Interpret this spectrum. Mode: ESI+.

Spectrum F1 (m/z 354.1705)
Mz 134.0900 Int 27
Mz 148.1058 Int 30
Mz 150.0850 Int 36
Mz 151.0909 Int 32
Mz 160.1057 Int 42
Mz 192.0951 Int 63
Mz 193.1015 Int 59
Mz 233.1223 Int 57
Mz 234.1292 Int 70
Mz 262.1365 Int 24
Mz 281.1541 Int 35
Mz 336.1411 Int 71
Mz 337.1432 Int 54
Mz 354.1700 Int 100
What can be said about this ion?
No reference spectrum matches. No formula scored well. Precursor loses NH3 to 337.1432, C8H13NO5 to 151.0909. It comes off at 267 s.

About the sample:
Source: Mus musculus
MS platform: Q Exactive HF
Material: pancreatic islets
Project: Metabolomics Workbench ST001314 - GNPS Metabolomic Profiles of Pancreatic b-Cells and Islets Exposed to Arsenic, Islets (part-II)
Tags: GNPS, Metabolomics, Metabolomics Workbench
